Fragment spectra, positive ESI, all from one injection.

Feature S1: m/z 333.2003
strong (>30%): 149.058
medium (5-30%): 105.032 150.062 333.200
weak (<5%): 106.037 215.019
Tentative composition C18H30NaO4+. Another ion of the same compound would help confirm this. Estimated probability 0.61. Eluted at 6.4 min.

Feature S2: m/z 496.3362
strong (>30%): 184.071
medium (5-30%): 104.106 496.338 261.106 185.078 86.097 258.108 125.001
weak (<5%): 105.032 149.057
Composition C24H51NO7P+; not identified further. A better scan would help confirm this. Eluted at 6.5 min.

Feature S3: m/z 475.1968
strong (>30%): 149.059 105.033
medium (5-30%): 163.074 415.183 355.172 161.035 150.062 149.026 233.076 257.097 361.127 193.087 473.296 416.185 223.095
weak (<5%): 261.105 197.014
Ion C25H31O9+, likely [M+H]+ of C25H30O9; structure open. Likely class: Benzene and substituted derivatives. Another ion of the same compound would help confirm this. Estimated probability 0.85. Eluted at 5.7 min.

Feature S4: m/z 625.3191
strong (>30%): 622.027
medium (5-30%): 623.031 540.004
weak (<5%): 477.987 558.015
Tentative composition C30H50NaO12+. A better scan would help confirm this. Much of the strong signal is not assigned to this ion. Eluted at 5.8 min.

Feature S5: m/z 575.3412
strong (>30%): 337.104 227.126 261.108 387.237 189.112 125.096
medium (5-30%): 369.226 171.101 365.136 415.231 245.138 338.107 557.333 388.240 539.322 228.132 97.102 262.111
Mass differences fit H2O to 557.333, 2 H2O to 539.322. Tentative composition C29H51O11+. Estimated probability 0.72. Eluted at 5.7 min.

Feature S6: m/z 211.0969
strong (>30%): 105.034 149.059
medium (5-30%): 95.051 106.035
Main product ions: 149.059 C9H9O2+, 105.034 C7H5O+, 95.051 C6H7O+. Tentatively 2-(2-Hydroxyethoxy)ethyl benzoate, O=C(OCCOCCO)c1ccccc1 or a related isomer (C11H14O4, [M+H]+). Likely class: Benzene and substituted derivatives. Estimated probability 0.52. Eluted at 5.5 min.
Possible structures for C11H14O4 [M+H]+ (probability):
- 2-(2-Hydroxyethoxy)ethyl benzoate, O=C(OCCOCCO)c1ccccc1 (41%)
- something else (59%)

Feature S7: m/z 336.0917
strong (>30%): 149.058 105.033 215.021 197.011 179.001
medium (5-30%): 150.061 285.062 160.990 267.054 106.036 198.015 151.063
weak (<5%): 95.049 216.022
Likely calcium adduct ion: CaC11H22NO8+. Estimated probability 0.53. Eluted at 6.2 min.

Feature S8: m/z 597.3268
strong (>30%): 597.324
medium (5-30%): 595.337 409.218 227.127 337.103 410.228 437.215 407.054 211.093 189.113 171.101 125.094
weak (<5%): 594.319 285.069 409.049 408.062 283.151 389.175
Tentative composition C29H50NaO11+. Another ion of the same compound would help confirm this. Estimated probability 0.70. Eluted at 5.8 min.

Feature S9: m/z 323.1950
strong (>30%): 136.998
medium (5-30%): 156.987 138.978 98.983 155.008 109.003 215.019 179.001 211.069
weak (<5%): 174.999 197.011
Tentative composition C15H32O5P+. A better scan would help confirm this. Much of the strong signal is not assigned to this ion. Eluted at 6.5 min.

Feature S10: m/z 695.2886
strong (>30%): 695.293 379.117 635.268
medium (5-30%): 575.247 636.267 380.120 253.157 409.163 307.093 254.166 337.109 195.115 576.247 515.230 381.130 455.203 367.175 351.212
Mass differences fit C2H4O2 to 635.268, C6H12O6 to 515.230. Assigned ions: 455.203 C24H32NaO7+, 409.163 C22H26NaO6+, 307.093 C17H16NaO4+. Tentative composition C32H48NaO15+. Estimated probability 0.64. Eluted at 5.6 min.

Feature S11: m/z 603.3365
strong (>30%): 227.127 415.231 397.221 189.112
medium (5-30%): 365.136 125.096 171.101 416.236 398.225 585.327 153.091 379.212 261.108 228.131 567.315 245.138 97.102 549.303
Mass differences fit H2O to 585.327, 2 H2O to 567.315. Tentative composition C30H51O12+. Eluted at 5.8 min.

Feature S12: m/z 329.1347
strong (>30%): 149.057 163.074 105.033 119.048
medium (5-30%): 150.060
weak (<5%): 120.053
Ion C19H21O5+, likely [M+H]+ of C19H20O5; structure open. A better scan would help confirm this. Estimated probability 0.71. Eluted at 6.4 min.
Possible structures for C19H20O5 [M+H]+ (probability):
- 2-(2-benzoyloxyethoxy)ethyl 4-methylbenzoate, Cc1ccc(C(=O)OCCOCCOC(=O)c2ccccc2)cc1 (38%)
- something else (62%)

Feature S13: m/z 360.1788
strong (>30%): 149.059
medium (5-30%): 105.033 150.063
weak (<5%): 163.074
Fragments: 149.059 C9H9O2+, 105.033 C7H5O+. Tentative composition C20H26NO5+. Estimated probability 0.53. Eluted at 6.0 min.

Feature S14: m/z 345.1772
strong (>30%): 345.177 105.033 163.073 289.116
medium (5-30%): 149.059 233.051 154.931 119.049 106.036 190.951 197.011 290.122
Mass differences fit C4H8 to 289.116. Tentative composition C15H31NaO5P+. Likely class: Organic phosphonic acids and derivatives. A better scan would help confirm this. Estimated probability 0.74. Eluted at 6.5 min.
Possible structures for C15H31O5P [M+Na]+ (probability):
- butyl 3-dibutoxyphosphorylpropanoate, CCCCOC(=O)CCP(=O)(OCCCC)OCCCC (29%)
- butyl 2-dibutoxyphosphorylpropanoate, CCCCOC(=O)C(C)P(=O)(OCCCC)OCCCC (4%)
- something else (67%)

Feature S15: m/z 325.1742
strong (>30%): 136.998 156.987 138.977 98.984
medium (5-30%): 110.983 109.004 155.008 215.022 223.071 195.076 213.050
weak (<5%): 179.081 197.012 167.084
Tentative composition C14H30O6P+. A better scan would help confirm this. Much of the strong signal is not assigned to this ion. Eluted at 6.5 min.

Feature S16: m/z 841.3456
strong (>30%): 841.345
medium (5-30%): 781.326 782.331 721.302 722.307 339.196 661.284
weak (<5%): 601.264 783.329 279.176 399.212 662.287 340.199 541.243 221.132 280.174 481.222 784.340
Mass differences fit C2H4O2 to 781.326, C6H12O6 to 661.284. No formula scored well. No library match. Eluted at 5.7 min.

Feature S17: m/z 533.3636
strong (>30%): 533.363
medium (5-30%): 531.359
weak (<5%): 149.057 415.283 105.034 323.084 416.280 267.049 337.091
Tentative composition C26H54NaO9+. Another ion of the same compound would help confirm this. Eluted at 6.4 min.

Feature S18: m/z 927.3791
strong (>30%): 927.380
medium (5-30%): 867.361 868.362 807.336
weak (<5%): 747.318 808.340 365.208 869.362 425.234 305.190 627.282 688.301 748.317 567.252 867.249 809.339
Mass differences fit C2H4O2 to 867.361, C6H12O6 to 747.318. No formula scored well. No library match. Eluted at 5.9 min.

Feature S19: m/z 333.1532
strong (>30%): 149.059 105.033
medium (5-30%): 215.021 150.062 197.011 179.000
[M+NH4]+ of C18H18O5; best candidate, uncertain: Diethylene glycol dibenzoate, O=C(OCCOCCOC(=O)c1ccccc1)c1ccccc1. The selected precursor is its M+1 isotope peak. Estimated probability 0.52. Eluted at 6.0 min.

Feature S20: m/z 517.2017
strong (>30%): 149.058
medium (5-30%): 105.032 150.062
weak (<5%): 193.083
Tentative composition C27H33O10+. Another ion of the same compound would help confirm this. Much of the strong signal is not assigned to this ion. Eluted at 6.4 min.

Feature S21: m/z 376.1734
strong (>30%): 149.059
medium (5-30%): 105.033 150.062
Likely Triethylene glycol dibenzoate, O=C(OCCOCCOCCOC(=O)c1ccccc1)c1ccccc1 (C20H22O6, [M+NH4]+). Likely class: Benzene and substituted derivatives. A better scan would help confirm this. Estimated probability 0.90. Eluted at 6.1 min.
Possible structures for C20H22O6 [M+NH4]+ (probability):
- Triethylene glycol dibenzoate, O=C(OCCOCCOCCOC(=O)c1ccccc1)c1ccccc1 (90%)
- something else (10%)

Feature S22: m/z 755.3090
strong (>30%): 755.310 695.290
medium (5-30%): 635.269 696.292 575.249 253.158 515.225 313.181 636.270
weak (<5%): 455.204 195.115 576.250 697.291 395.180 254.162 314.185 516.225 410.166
Mass differences fit C2H4O2 to 695.290, C6H12O6 to 575.249. Candidate ion formulas, none certain: C31H51N2O19+ (100% of fragment height). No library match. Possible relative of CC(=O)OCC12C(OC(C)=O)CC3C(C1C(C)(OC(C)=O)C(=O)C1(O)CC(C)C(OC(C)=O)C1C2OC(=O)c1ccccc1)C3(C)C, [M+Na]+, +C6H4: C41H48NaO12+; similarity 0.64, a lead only. Eluted at 5.5 min.

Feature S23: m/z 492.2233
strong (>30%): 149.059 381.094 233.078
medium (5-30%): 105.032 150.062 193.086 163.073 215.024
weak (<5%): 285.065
Ion C25H34NO9+, likely [M+NH4]+ of C25H30O9; structure open. Likely class: Benzene and substituted derivatives. Another ion of the same compound would help confirm this. Estimated probability 0.86. Eluted at 5.7 min.

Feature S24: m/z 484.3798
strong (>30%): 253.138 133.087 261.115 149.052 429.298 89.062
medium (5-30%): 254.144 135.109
Tentative composition C24H54NO8+. A better scan would help confirm this. Much of the strong signal is not assigned to this ion. Eluted at 6.4 min.

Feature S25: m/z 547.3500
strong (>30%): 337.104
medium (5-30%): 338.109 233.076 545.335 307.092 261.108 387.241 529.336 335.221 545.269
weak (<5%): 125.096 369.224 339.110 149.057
Tentative composition C28H51O10+. A better scan would help confirm this. Much of the strong signal is not assigned to this ion. Eluted at 5.7 min.

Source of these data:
Source: Homo sapiens
Instrument: maXis
Preparation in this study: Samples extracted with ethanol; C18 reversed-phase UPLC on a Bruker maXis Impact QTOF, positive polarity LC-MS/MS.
Method: C18 RP-UPLC maXis Impact positive mode
Clinical group: healthy late preterm infant
Material: skin swab
Repository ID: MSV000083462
